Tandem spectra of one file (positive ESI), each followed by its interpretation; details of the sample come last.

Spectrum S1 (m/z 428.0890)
strong (>30%): 197.995 195.997 128.053 [C6H10NS+]
medium (5-30%): 174.054 168.000 140.986 133.038 [C7H5N2O+] 129.055 126.023 115.020 108.870 101.044 [C5H9S+] 100.037 [C4H6NO2+] 77.003
Best ion formula, uncertain: C18H20ClFN3O4S+. Estimated probability 0.58. RT 4.1 min.
Structure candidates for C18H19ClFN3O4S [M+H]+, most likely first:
  22% Cc1onc(-c2c(F)cccc2Cl)c1C(=O)NCC1NC(C(=O)O)C(C)(C)S1
  78% other

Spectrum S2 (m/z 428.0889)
strong (>30%): 255.053 197.991 196.996 195.995 174.055 170.836 167.996 146.057 133.024 128.055 107.031 [C4H8FS+]
medium (5-30%): 251.944 169.001 [C3H6ClN2O4+] 94.065
Tentatively Cc1onc(-c2c(F)cccc2Cl)c1C(=O)NCC1NC(C(=O)O)C(C)(C)S1 (C18H19ClFN3O4S, [M+H]+). This scan alone may not settle the call. Estimated probability 0.62. RT 4.0 min.
Structure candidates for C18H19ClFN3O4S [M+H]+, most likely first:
  62% Cc1onc(-c2c(F)cccc2Cl)c1C(=O)NCC1NC(C(=O)O)C(C)(C)S1
  38% other

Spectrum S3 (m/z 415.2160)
strong (>30%): 133.065 [C9H9O+]
medium (5-30%): 283.262 258.075 202.101 189.112 [C9H17O4+] 148.121 134.071 119.087 [C9H11+] 106.076 105.070 [C8H9+] 103.056 [C8H7+] 103.033 78.060 64.973
Best ion formula, uncertain: C24H31O6+. This scan alone may not settle the call. Estimated probability 0.78. RT 5.6 min.

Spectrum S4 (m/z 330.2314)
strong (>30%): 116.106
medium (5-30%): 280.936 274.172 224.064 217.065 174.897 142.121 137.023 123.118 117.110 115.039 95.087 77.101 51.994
Best ion formula, uncertain: C17H32NO5+. This scan alone may not settle the call. Much of the strong signal is not assigned to this ion. RT 3.1 min.

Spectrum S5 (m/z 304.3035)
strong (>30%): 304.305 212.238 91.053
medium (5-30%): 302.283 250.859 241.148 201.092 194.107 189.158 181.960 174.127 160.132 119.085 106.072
Best ion formula, uncertain: C21H38N+. This scan alone may not settle the call. RT 5.4 min.

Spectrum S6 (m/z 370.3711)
strong (>30%): 142.159 [C9H20N+] 100.113 [C6H14N+]
medium (5-30%): 370.376 324.344 307.203 236.167 203.184 202.178 [C11H24NO2+] 174.093 144.171 143.165 132.169 50.077 47.011 [CH3O2+]
Best ion formula, uncertain: C23H48NO2+. This scan alone may not settle the call. Estimated probability 0.77. RT 6.0 min.

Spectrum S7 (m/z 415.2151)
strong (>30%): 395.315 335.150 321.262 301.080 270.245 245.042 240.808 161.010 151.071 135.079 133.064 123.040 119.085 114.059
Best ion formula, uncertain: C24H31O6+. This scan alone may not settle the call. Much of the strong signal is not assigned to this ion. RT 5.5 min.

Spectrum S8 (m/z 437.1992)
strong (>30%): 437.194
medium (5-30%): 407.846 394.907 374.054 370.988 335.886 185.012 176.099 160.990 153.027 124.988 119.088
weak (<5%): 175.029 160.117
Best ion formula, uncertain: C24H30NaO6+. This ion alone may not settle the call. RT 5.2 min.

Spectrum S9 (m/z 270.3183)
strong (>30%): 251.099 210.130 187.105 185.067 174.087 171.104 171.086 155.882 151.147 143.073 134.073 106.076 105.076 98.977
Best ion formula, uncertain: C18H40N+. This scan alone may not settle the call. Much of the strong signal is not assigned to this ion. RT 5.5 min.

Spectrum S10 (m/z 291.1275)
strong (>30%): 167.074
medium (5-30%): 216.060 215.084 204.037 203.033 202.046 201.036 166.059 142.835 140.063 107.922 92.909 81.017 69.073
Tentatively carbinoxamine, CN(C)CCOC(c1ccc(Cl)cc1)c1ccccn1 (C16H19ClN2O, [M+H]+). This scan alone may not settle the call. Estimated probability 0.61. RT 3.4 min.
Structure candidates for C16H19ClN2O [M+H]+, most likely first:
  61% carbinoxamine, CN(C)CCOC(c1ccc(Cl)cc1)c1ccccn1
  39% other

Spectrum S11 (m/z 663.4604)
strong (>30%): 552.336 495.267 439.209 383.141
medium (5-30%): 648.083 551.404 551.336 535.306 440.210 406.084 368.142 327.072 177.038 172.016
Best ion formula, uncertain: C42H64O4P+. This scan alone may not settle the call. RT 5.9 min.

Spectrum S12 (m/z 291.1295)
strong (>30%): 167.074
medium (5-30%): 202.040 [C12H9ClN+ (C4H11NO lost)] 168.075
weak (<5%): 204.036 203.043 166.063
Best ion formula, uncertain: C16H20ClN2O+. This scan alone may not settle the call. Estimated probability 0.51. RT 3.4 min.
Structure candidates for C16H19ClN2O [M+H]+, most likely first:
  36% carbinoxamine, CN(C)CCOC(c1ccc(Cl)cc1)c1ccccn1
  64% other

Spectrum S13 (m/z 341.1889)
strong (>30%): 198.108 144.081 [C10H10N+]
medium (5-30%): 341.188 [precursor] 280.106 254.996 248.149 209.119 208.107 202.102 180.086 148.068 145.085 117.067 [C4H9N2O2+] 114.918
Likely Yohimbic Acid, O=C(O)C1C(O)CCC2CN3CCc4c([nH]c5ccccc45)C3CC21 or a close isomer (C20H24N2O3, [M+H]+). Estimated probability 0.88. RT 3.2 min.
Structure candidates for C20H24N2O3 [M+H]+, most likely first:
  36% Yohimbic Acid, O=C(O)C1C(O)CCC2CN3CCc4c([nH]c5ccccc45)C3CC21
  64% other

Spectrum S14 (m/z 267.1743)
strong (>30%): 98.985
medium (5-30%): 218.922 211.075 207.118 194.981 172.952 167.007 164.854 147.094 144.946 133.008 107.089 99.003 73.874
The ion is C12H28O4P+. This scan alone may not settle the call. Much of the strong signal is not assigned to this ion. RT 5.7 min.

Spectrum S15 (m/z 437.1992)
strong (>30%): 437.193 [precursor]
medium (5-30%): 303.124
weak (<5%): 390.726 387.902 234.960 233.069 175.100 [C8H16ClN2+] 175.050 170.997 159.076 [C9H12NaO+] 135.082 [C9H11O+] 128.958 124.993 119.086 [C9H11+]
Best ion formula, uncertain: C24H31ClN2NaO2+. This ion alone may not settle the call. Estimated probability 0.61. RT 5.2 min.

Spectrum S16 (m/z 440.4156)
strong (>30%): 283.261 [C18H35O2+]
medium (5-30%): 380.991 341.326 340.320 [C21H42NO2+] 300.284 285.263 284.262 237.152 235.186 197.219 135.084 128.105 [C7H14NO+] 102.091 [C5H12NO+] 63.916
Ion C27H54NO3+, likely [M+H]+ of C27H53NO3; structure open. This scan alone may not settle the call. Estimated probability 0.71. RT 6.0 min.
Structure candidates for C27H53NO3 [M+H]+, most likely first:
  15% CCCCCCCCCCCCCCCC(=O)OCCN1C(C)(C)CC(O)CC1(C)C (in silico)
  85% other

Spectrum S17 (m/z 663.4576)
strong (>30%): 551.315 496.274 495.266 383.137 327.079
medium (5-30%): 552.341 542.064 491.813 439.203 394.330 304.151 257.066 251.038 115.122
The ion is C42H64O4P+. This scan alone may not settle the call. Much of the strong signal is not assigned to this ion. RT 5.9 min.

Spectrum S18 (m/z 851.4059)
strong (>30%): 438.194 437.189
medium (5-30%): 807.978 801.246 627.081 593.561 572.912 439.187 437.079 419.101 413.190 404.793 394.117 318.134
Best ion formula, uncertain: C48H60NaO12+. This scan alone may not settle the call. Estimated probability 0.71. RT 5.4 min.
Structure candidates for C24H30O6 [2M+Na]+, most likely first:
  30% Eplerenone, COC(=O)C1CC2=CC(=O)CCC2(C)C23OC2CC2(C)C(CCC24CCC(=O)O4)C13
  70% other

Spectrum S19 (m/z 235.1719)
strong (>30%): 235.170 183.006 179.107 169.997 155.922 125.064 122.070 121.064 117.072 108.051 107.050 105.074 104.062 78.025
The ion is C15H23O2+. This scan alone may not settle the call. Much of the strong signal is not assigned to this ion. RT 5.9 min.

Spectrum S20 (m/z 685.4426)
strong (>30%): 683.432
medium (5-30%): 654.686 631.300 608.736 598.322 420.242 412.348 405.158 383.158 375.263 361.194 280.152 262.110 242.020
Best ion formula, uncertain: C42H63NaO4P+. This ion alone may not settle the call. RT 6.1 min.

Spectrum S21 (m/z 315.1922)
strong (>30%): 315.190 [precursor] 208.111 [C15H14N+] 180.081 [C13H10N+] 168.078 167.071 155.073
medium (5-30%): 267.188 212.124 194.098 193.088 179.083 [C14H11+] 165.072 [C10H13S+] 156.078 [C11H10N+] 154.067 [C8H12NS+]
Tentatively pergolide, CCCN1CC(CSC)CC2c3cccc4[nH]cc(c34)CC21 (C19H26N2S, [M+H]+). Estimated probability 0.56. RT 4.0 min.
Structure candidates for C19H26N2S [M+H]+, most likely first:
  56% pergolide, CCCN1CC(CSC)CC2c3cccc4[nH]cc(c34)CC21
  9% CCCN1CC(C)CC2c3cccc4[nH]c(SC)c(c34)CC21
  35% other

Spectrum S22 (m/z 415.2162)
strong (>30%): 119.086 [C9H11+]
medium (5-30%): 376.047 348.195 146.994 [C4H4ClN2O2+] 141.073 135.080 [C9H11O+] 120.095 117.840 117.071 [C9H9+] 111.042 [C6H7O2+] 107.086 [C8H11+] 105.068 [C8H9+] 91.059 47.967
Best ion formula, uncertain: C24H32ClN2O2+. Estimated probability 0.56. RT 5.2 min.

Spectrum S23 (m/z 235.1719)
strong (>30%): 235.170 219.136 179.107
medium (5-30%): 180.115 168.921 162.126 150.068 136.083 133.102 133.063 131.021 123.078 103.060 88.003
Best ion formula, uncertain: C15H23O2+. This scan alone may not settle the call. RT 5.8 min.

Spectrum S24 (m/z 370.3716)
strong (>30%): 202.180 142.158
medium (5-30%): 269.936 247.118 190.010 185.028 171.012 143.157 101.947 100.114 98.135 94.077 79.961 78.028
Best ion formula, uncertain: C23H48NO2+. This scan alone may not settle the call. Much of the strong signal is not assigned to this ion. RT 6.0 min.

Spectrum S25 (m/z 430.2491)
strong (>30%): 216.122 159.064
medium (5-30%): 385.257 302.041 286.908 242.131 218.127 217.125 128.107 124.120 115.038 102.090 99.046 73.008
Best ion formula, uncertain: C21H36NO8+. This scan alone may not settle the call. RT 3.4 min.

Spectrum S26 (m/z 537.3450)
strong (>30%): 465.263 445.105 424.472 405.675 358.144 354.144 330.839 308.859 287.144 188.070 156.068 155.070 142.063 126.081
Best ion formula, uncertain: C28H50NaO8+. This scan alone may not settle the call. Much of the strong signal is not assigned to this ion. RT 5.9 min.

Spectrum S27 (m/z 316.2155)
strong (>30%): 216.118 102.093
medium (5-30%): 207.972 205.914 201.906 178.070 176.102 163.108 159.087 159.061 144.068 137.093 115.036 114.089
Best ion formula, uncertain: C16H30NO5+. This scan alone may not settle the call. Much of the strong signal is not assigned to this ion. RT 2.8 min.

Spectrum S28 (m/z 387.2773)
strong (>30%): 205.130 [C10H18N2NaO+]
medium (5-30%): 369.021 321.961 317.169 248.087 239.143 209.035 205.060 202.107 185.121 178.124 [C11H16NO+] 175.005 157.082 70.877
The ion is C20H36N4NaO2+. This scan alone may not settle the call. Estimated probability 0.96. RT 3.8 min.

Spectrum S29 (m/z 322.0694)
strong (>30%): 287.104 287.070 228.907 185.048 185.017 [C9H10ClS+] 183.023 [C6H12ClO2S+] 159.104 156.043 [C10H6NO+] 154.016 126.021 125.018 [C4H10ClS+] 120.851 105.943 85.930
Tentatively Clopidogrel, COC(=O)C(c1ccccc1Cl)N1CCc2sccc2C1 (C16H16ClNO2S, [M+H]+). Estimated probability 0.56. RT 5.0 min.
Structure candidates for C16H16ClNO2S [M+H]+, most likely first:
  56% Clopidogrel, COC(=O)C(c1ccccc1Cl)N1CCc2sccc2C1
  44% other

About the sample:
Instrument: maXis
Run details: dose: 10 µM; run type: standard; extract: methanol
Project: NIH Pharmacologically Active Library
